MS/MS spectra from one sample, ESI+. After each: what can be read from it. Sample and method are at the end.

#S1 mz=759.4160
(89.059 1)
(199.168 1)
(674.496 1)
(675.508 2)
(676.520 2)
(679.460 100) C33H68NaO12+ (loss of SO3)
(680.465 40)
(681.468 11)
Likely formula C33H68O15S ([M+Na]+, ion C33H68NaO15S+). Another ion of the same compound would help confirm this. Elutes at 343 s.

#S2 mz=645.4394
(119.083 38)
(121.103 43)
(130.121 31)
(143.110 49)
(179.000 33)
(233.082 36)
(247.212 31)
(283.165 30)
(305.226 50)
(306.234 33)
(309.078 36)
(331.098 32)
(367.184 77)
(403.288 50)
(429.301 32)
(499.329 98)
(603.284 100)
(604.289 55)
Best ion formula, uncertain: C32H69O8S2+. This scan alone may not settle the call. Much of the strong signal is not assigned to this ion. Elutes at 308 s.

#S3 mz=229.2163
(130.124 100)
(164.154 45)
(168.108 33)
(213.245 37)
Best ion formula, uncertain: C14H29O2+. Much of the strong signal is not assigned to this ion. Elutes at 294 s.

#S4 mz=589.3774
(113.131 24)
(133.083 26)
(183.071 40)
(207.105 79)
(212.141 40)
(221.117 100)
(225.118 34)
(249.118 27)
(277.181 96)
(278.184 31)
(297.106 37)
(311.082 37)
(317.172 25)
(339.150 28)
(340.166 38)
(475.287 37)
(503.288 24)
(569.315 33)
Composition C28H61O8S2+; not identified further. This scan alone may not settle the call. Elutes at 289 s.

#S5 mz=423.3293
(85.101 18) C6H13+
(89.060 27) C4H9O2+
(90.057 7)
(111.119 6)
(133.086 49) C6H13O3+
(141.163 6) C10H21+
(142.166 7)
(177.110 43)
(221.132 9)
(229.216 23) C14H29O2+
(273.236 9)
(283.177 72) C12H27O7+
(284.176 9)
(361.179 14)
(379.183 17)
(379.307 7) C20H43O6+ (loss of C2H4O)
(421.341 8)
(423.328 100) C22H47O7+ (precursor)
Best ion formula, uncertain: C22H47O7+. Elutes at 356 s.
Structure candidates for C22H46O7 [M+H]+, most likely first: 30% CCCCCCCCCCOCCOCCOCCOCCOCCOCCO; 5% OCCCCCCCCCCCCOCCOCCOCCOCCOCCO; 65% not listed

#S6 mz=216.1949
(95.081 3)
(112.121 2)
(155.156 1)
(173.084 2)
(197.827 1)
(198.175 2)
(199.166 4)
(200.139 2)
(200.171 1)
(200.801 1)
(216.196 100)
Best ion formula, uncertain: C12H26NO2+. Elutes at 273 s.

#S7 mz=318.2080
(83.085 23) C6H11+
(85.100 6) C6H13+
(95.084 12) C7H11+
(97.101 100) C7H13+
(110.104 8)
(111.116 31) C8H15+
(121.101 6) C9H13+
(125.131 35) C9H17+
(139.152 18)
(140.152 13)
(153.086 9)
(179.077 7)
(183.168 7)
(237.186 6) C15H25O2+ (loss of CH7NOS)
(277.191 9)
(278.179 11) C13H28NO3S+ (loss of C3H4)
(281.170 6)
(300.154 7)
Best ion formula, uncertain: C16H32NO3S+. This scan alone may not settle the call. Elutes at 311 s.

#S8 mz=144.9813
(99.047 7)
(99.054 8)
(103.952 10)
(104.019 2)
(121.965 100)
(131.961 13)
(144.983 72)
Reads as inorganic or metal-containing ion. Elutes at 330 s.

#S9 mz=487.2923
(89.059 7) C4H9O2+
(117.091 1)
(133.085 8) C6H13O3+
(176.974 2)
(177.112 9) C8H17O4+
(178.115 4)
(195.117 2)
(239.149 11) C10H23O6+
(240.154 3)
(257.245 2)
(301.277 3)
(407.335 100) C22H47O6+ (loss of SO3)
(408.340 33)
(445.208 2)
(467.353 2)
(468.363 3)
(484.386 3)
(485.370 1)
[M+H]+ of C22H46O9S; probably C12-alkyl-5-ethoxy-sulfate, CCCCCCCCCCCCOCCOCCOCCOCCOCCOS(=O)(=O)O or a near isomer. Class: Organic sulfuric acids and derivatives. Elutes at 355 s.
Structure candidates for C22H46O9S [M+H]+, most likely first: 74% C12-alkyl-5-ethoxy-sulfate, CCCCCCCCCCCCOCCOCCOCCOCCOCCOS(=O)(=O)O; 26% not listed

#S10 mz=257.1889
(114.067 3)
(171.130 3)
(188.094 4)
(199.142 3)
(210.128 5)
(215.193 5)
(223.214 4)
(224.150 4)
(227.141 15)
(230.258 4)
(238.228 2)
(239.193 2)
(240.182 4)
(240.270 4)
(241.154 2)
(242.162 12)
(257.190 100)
Composition C18H25O+; not identified further. This scan alone may not settle the call. Elutes at 355 s.

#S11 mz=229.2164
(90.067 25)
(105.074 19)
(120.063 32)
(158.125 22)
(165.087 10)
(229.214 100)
Best ion formula, uncertain: C14H29O2+. Elutes at 323 s.

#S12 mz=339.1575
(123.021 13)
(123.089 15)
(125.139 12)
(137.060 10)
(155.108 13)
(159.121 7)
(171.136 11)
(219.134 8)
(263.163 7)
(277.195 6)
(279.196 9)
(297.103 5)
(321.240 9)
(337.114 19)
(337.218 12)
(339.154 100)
Best ion formula, uncertain: C19H24NaO4+. Another ion of the same compound would help confirm this. Elutes at 289 s.

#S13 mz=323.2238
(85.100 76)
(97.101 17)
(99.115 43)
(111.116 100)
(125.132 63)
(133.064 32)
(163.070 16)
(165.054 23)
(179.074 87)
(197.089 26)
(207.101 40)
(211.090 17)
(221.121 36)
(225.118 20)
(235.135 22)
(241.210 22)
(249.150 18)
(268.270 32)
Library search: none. Tentative formulas, best first: C16H35O4S+ 0.74. Top candidate: [M+H]+ of C16H34O4S. Under C16H35O4S+: assigned ions: 249.150 C12H25O3S+, 235.135 C11H23O3S+, 221.121 C10H21O3S+, 179.074 C7H15O3S+, 125.132 C9H17+, 111.116 C8H15+, 97.101 C7H13+, 85.100 C6H13+. Elutes at 320 s.

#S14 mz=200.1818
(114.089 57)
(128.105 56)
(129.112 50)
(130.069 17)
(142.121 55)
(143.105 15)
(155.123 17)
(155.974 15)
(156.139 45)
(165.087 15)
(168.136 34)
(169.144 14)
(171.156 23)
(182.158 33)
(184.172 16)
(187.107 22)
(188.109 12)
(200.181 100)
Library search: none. No formula scored well. Elutes at 351 s.

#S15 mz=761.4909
(133.086 5) C6H13O3+
(171.138 100) C10H19O2+
(172.139 11)
(175.985 5)
(177.113 6) C8H17O4+
(180.108 4)
(185.064 4) C5H13O7+
(215.163 12) C12H23O3+
(283.174 4)
(309.117 4) C12H21O9+
(353.219 7) C16H33O8+
(357.203 5) C22H29O4+
(397.242 5) C18H37O9+
(403.241 5) C31H31+
(531.340 5) C24H51O12+
(552.333 5)
(759.328 5)
(761.490 29) C36H73O16+ (precursor)
Tentatively CCCCCCCC(=O)OCCOCCOCCOCCOCCOCCOCCOCCOCCOCCOCCOCCOCCOCCO (C36H72O16, [M+H]+). Class: Fatty Acyls. This scan alone may not settle the call. Elutes at 305 s.
Structure candidates for C36H72O16 [M+H]+, most likely first: 62% CCCCCCCC(=O)OCCOCCOCCOCCOCCOCCOCCOCCOCCOCCOCCOCCOCCOCCO; 5% CCCCC(CC)C(=O)OCCOCCOCCOCCOCCOCCOCCOCCOCCOCCOCCOCCOCCOCCO; 33% not listed

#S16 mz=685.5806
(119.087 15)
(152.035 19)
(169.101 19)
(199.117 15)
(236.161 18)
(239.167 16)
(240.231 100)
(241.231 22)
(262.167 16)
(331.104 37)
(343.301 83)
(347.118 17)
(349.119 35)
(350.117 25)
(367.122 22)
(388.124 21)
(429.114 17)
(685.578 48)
Best ion formula, uncertain: C38H77N4O6+. This scan alone may not settle the call. Elutes at 282 s.

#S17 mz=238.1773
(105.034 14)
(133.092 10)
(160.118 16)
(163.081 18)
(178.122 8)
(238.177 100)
Composition C12H25NNaO2+; not identified further. Another ion of the same compound would help confirm this. Elutes at 273 s.

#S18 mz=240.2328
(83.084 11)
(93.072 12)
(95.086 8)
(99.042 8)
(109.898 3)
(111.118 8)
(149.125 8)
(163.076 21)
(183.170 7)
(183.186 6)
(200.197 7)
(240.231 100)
Best ion formula, uncertain: C15H30NO+. This scan alone may not settle the call. Elutes at 292 s.

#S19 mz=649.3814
(89.059 7) C4H9O2+
(133.086 15) C6H13O3+
(135.104 3)
(177.114 8)
(221.134 7) C17H17+
(239.152 4)
(243.229 11)
(244.231 4)
(287.259 3)
(297.239 8)
(309.189 5)
(327.192 7)
(353.217 4)
(415.254 6) C18H39O10+
(416.259 3)
(569.426 100) C29H61O10+ (loss of SO3)
(570.427 27)
(571.428 6)
Likely formula C29H60O13S ([M+H]+, ion C29H61O13S+). Class: Organic sulfuric acids and derivatives. Elutes at 343 s.
Structure candidates for C29H60O13S [M+H]+, most likely first: 19% CCCCCCCCCCCOCCOCCOCCOCCOCCOCCOCCOCCOCCOS(=O)(=O)O (in silico); 81% not listed

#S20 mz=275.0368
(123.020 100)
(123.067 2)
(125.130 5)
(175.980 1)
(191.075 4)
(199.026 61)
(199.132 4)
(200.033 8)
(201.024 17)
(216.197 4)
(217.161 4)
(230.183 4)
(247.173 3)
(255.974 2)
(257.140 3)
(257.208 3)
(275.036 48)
Tentatively C=C(C)P(=O)(OC(C)CCl)OC(C)CCl (C9H17Cl2O3P, [M+H]+). This scan alone may not settle the call. Elutes at 267 s.
Structure candidates for C9H17Cl2O3P [M+H]+, most likely first: 54% C=C(C)P(=O)(OC(C)CCl)OC(C)CCl; 46% not listed

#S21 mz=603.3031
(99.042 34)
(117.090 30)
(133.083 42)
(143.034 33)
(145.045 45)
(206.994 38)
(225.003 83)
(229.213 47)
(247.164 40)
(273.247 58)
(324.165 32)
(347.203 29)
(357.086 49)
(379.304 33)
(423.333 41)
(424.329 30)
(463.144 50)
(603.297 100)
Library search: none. No formula scored well. Elutes at 310 s.

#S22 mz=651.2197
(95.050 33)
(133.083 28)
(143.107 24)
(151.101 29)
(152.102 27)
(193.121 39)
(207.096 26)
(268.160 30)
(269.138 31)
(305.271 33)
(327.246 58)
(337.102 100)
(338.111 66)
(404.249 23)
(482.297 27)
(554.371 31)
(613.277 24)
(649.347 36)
Best ion formula, uncertain: C36H36NaO10+. This scan alone may not settle the call. Much of the strong signal is not assigned to this ion. Elutes at 329 s.

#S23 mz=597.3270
(99.048 4)
(102.067 5)
(114.139 3)
(115.076 4) C6H11O2+
(123.041 4)
(131.067 4)
(135.044 3)
(177.112 4) C8H17O4+
(197.228 3)
(272.260 8)
(294.247 12)
(295.228 3)
(327.234 5)
(435.308 4)
(514.438 4)
(517.373 100) C26H54NaO8+ (loss of SO3)
(518.374 20)
(577.119 5)
Tentatively CCCCCCCCCCCCOCCOCCOCCOCCOCCOCCOCCOS(=O)(=O)O or a related isomer (C26H54O11S, [M+Na]+). Another ion of the same compound would help confirm this. Elutes at 364 s.

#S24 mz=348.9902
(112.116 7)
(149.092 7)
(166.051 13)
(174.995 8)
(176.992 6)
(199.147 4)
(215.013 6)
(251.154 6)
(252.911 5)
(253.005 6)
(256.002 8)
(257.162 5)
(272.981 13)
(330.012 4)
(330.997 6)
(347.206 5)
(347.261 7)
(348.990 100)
Composition C9H18Cl3NaO4P+; not identified further. Another ion of the same compound would help confirm this. Elutes at 299 s.

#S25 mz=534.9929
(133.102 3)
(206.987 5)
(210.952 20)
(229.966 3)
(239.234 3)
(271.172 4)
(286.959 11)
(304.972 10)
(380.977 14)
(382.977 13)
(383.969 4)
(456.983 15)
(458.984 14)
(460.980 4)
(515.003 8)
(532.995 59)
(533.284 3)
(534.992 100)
Reads as inorganic or metal-containing ion. Elutes at 324 s.

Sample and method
Organism: Homo sapiens
Mass spectrometer: maXis
Preparation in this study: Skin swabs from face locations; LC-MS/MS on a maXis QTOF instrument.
This injection: time: day 14, 84 hours after use; treatment: Colgate facial cleanser; material: facial skin swab
Title: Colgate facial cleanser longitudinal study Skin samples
